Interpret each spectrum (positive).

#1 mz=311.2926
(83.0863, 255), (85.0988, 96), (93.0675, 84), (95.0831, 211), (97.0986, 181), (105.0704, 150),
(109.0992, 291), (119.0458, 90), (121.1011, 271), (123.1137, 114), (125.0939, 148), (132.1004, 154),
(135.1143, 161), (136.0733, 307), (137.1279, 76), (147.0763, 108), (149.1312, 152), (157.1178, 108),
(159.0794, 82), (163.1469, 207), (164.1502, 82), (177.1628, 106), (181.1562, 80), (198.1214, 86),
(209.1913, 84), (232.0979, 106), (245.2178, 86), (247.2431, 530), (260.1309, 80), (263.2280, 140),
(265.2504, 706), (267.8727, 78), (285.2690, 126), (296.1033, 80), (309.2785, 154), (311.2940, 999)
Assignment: Likely formula C20H38O2 ([M+H]+, ion C20H39O2+). RT 0.7 min.
Peak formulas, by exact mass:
  83.0863: C6H11+
  85.0988: C6H13+
  93.0675: C7H9+
  95.0831: C7H11+
  105.0704: C8H9+
  109.0992: C8H13+
  121.1011: C9H13+
  125.0939: C8H13O+
  135.1143: C10H15+
  149.1312: C11H17+
  163.1469: C12H19+
  181.1562: C12H21O+
  247.2431: C18H31+ (loss of C2H8O2)
  265.2504: C18H33O+ (loss of C2H6O)
  311.2940: C20H39O2+ (precursor)

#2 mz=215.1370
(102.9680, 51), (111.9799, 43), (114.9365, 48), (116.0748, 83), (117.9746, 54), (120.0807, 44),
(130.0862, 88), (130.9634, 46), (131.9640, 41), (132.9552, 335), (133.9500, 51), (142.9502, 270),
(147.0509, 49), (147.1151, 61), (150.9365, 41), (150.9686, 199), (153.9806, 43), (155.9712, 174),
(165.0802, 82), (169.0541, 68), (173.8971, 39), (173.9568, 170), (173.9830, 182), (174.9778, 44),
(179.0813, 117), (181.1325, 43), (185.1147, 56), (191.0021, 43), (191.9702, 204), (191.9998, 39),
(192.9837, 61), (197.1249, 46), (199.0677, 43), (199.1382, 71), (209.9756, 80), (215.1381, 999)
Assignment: Ion formula probably C10H19N2O3+. A better scan would help confirm this. Some main peaks are unassigned, so the spectrum may be mixed. RT 0.7 min.

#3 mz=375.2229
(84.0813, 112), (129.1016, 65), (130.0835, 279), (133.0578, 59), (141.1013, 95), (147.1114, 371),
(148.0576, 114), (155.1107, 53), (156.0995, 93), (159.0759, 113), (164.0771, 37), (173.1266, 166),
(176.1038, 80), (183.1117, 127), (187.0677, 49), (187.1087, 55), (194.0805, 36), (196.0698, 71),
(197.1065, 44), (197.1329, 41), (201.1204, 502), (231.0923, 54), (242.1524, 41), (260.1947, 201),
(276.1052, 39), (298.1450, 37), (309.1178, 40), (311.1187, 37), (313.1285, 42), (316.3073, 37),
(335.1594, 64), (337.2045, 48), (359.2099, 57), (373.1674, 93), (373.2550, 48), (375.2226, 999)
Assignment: Ion formula probably C21H31N2O4+. A better scan would help confirm this. RT 0.7 min.
Peak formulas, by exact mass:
  84.0813: C5H10N+
  129.1016: C6H13N2O+
  141.1013: C7H13N2O+
  147.1114: C6H15N2O2+
  148.0576: C5H10NO4+
  156.0995: C8H14NO2+
  159.0759: C6H11N2O3+
  173.1266: C8H17N2O2+
  183.1117: C9H15N2O2+
  187.1087: C13H15O+
  194.0805: C10H12NO3+
  197.1065: C13H13N2+
  197.1329: C15H17+
  201.1204: C9H17N2O3+
  242.1524: C16H20NO+
  298.1450: C18H20NO3+ (loss of C3H11NO)
  375.2226: C21H31N2O4+ (precursor)

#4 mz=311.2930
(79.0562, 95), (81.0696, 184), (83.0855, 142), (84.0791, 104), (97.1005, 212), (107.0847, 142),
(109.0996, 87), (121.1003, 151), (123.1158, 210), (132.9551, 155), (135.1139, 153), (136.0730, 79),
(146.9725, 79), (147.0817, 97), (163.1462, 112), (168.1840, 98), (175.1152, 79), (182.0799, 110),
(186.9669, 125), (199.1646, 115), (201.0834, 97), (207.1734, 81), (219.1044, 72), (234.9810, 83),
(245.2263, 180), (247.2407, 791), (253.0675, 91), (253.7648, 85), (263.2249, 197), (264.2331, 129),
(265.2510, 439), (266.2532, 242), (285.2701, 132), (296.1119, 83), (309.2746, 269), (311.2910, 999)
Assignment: Mass differences fit C2H6O to 265.2510. Low-mass fragments fit 97.1005 C7H13+, 84.0791 C5H10N+, 83.0855 C6H11+. RT 0.6 min.

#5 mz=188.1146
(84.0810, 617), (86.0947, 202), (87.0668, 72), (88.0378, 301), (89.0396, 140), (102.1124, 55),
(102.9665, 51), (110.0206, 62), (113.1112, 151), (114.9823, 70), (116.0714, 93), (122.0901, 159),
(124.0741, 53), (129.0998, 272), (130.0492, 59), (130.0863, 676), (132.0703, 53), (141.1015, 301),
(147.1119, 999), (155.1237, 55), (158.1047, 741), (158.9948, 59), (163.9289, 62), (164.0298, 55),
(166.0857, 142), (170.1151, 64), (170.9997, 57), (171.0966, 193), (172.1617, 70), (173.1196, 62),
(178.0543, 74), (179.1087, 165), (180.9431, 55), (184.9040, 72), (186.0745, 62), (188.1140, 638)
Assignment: Mass differences fit CH2O to 158.1047. Low-mass fragments fit 116.0714 C5H10NO2+, 86.0947 C5H12N+, 84.0810 C5H10N+. Often a marker: 86.0947 (leucine or isoleucine immonium), 84.0810 (lysine or pipecolate immonium); isomers are possible. RT 0.7 min.

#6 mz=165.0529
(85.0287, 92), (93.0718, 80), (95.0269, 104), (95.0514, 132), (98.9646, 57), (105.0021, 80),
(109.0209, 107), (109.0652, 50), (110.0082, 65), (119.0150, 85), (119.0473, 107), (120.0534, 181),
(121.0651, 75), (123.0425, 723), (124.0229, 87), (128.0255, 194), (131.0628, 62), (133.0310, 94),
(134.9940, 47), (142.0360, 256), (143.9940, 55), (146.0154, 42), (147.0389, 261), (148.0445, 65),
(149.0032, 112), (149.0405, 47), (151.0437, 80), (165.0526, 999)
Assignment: Ion formula C9H9O3+; adduct and structure open. RT 0.6 min.

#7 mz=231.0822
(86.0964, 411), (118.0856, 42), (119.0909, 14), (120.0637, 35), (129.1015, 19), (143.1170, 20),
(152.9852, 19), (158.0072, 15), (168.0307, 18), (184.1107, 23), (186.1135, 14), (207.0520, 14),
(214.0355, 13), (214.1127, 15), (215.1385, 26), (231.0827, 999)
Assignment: Low-mass fragments fit 120.0637 C4H10NO3+, 86.0964 C5H12N+. Often a marker: 86.0964 (leucine or isoleucine immonium); isomers are possible. RT 0.6 min.

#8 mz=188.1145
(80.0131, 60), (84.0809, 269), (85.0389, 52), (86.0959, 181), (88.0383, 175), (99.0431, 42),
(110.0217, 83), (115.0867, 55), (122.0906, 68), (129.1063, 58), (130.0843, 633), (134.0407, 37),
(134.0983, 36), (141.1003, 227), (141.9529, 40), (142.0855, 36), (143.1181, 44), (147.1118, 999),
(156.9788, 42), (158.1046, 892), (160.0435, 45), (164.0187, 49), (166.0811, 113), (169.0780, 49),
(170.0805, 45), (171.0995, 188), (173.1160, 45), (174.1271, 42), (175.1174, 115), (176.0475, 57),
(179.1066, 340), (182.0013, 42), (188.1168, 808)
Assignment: Mass differences fit CH2O to 158.1046. Low-mass fragments fit 115.0867 C5H11N2O+, 86.0959 C5H12N+, 85.0389 C3H5N2O+, 84.0809 C5H10N+. Often a marker: 86.0959 (leucine or isoleucine immonium), 84.0809 (lysine or pipecolate immonium); isomers are possible. RT 0.6 min.

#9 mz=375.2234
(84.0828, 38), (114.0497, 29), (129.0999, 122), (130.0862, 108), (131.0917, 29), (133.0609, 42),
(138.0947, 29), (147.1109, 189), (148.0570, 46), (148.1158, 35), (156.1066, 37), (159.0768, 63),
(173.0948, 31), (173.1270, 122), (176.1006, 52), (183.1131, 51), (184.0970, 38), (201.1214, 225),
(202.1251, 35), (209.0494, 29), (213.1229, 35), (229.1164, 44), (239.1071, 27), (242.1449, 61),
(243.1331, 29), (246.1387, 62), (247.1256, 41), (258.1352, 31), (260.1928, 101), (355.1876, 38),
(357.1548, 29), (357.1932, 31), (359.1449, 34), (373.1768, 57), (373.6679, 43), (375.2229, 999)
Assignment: Ion formula probably C21H31N2O4+. A better scan would help confirm this. RT 0.7 min.
Peak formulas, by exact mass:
  129.0999: C6H13N2O+
  130.0862: C6H12NO2+
  133.0609: C4H9N2O3+
  147.1109: C6H15N2O2+
  159.0768: C6H11N2O3+
  173.0948: C12H13O+
  173.1270: C8H17N2O2+
  183.1131: C9H15N2O2+
  184.0970: C9H14NO3+
  201.1214: C9H17N2O3+
  213.1229: C10H17N2O3+
  229.1164: C10H17N2O4+
  243.1331: C11H19N2O4+
  375.2229: C21H31N2O4+ (precursor)

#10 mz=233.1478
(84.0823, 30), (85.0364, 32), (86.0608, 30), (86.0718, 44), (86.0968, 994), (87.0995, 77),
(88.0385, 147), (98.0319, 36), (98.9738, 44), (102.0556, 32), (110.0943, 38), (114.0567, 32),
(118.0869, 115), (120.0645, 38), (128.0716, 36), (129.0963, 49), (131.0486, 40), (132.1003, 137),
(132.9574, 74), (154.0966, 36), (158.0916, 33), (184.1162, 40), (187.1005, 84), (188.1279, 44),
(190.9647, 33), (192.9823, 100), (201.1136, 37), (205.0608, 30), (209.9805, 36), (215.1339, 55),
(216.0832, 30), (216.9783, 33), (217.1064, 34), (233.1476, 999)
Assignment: Likely formula C10H20N2O4 ([M+H]+, ion C10H21N2O4+). Likely class: Carboxylic acids and derivatives. RT 0.6 min.
Peak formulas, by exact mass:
  86.0968: C5H12N+
  88.0385: C3H6NO2+
  118.0869: C5H12NO2+
  132.1003: C6H14NO2+
  188.1279: C9H18NO3+ (loss of CH3NO)
  233.1476: C10H21N2O4+ (precursor)

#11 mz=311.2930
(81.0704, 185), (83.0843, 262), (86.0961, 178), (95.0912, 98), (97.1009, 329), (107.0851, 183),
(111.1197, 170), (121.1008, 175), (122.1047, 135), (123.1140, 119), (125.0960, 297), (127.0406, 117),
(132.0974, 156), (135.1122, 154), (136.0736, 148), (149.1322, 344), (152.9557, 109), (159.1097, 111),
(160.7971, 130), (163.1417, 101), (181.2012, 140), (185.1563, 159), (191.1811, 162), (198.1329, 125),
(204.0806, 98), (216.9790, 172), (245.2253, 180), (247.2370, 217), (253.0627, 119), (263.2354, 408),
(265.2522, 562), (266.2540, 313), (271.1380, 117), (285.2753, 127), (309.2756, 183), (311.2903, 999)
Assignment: Mass differences fit C2H6O to 265.2522. Low-mass fragments fit 97.1009 C7H13+, 86.0961 C5H12N+, 83.0843 C6H11+, 81.0704 C6H9+. Often a marker: 86.0961 (leucine or isoleucine immonium); isomers are possible. RT 0.6 min.

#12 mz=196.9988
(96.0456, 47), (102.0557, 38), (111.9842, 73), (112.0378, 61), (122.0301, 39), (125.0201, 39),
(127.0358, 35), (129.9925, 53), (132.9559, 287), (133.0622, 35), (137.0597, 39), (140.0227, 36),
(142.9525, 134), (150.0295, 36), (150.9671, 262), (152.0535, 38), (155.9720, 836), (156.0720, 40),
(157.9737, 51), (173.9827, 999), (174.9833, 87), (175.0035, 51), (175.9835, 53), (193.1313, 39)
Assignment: Likely inorganic or metal-containing ion. RT 0.7 min.

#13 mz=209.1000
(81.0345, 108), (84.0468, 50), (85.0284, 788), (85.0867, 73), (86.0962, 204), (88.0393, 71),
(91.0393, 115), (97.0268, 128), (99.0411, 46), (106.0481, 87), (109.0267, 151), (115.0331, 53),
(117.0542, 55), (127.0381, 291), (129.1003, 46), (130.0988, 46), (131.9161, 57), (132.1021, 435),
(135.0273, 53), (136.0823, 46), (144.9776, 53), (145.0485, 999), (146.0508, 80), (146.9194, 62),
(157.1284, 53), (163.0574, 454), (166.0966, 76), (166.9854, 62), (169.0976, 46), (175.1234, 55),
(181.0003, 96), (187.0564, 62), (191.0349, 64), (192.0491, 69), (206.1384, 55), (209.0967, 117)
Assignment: Mass differences fit C2H6O to 163.0574. Low-mass fragments fit 88.0393 C3H6NO2+, 86.0962 C5H12N+, 81.0345 C5H5O+. Often a marker: 86.0962 (leucine or isoleucine immonium); isomers are possible. RT 0.6 min.

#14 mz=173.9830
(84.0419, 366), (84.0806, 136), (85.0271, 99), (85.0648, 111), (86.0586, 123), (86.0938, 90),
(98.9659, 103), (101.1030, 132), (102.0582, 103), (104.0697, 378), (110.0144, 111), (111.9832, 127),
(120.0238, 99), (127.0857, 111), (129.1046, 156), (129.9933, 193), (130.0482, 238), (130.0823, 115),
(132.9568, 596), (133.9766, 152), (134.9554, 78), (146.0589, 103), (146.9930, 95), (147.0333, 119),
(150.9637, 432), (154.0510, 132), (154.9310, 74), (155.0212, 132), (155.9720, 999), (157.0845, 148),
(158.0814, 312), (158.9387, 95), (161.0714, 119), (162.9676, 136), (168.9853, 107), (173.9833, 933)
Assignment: Ion formula probably C5H4NO4S+. A better scan would help confirm this. Some main peaks are unassigned, so the spectrum may be mixed. RT 0.7 min.

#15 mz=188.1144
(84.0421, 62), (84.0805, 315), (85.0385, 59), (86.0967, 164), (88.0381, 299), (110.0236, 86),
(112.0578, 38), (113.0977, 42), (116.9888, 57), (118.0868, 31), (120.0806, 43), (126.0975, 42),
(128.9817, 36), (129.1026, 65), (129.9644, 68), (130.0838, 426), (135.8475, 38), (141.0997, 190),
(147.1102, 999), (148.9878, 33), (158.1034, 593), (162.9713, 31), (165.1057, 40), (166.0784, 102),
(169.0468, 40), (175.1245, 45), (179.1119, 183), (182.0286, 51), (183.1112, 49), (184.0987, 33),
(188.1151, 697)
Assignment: Mass differences fit CH2O to 158.1034. Low-mass fragments fit 147.1102 C6H15N2O2+, 86.0967 C5H12N+, 85.0385 C3H5N2O+, 84.0805 C5H10N+. Often a marker: 86.0967 (leucine or isoleucine immonium), 84.0805 (lysine or pipecolate immonium); isomers are possible. RT 0.6 min.

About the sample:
Source: Mus musculus
Instrument: maXis
Preparation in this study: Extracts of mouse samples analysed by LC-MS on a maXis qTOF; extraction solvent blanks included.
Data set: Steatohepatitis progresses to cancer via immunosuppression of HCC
Keywords: HCC, NAFLD, NASH
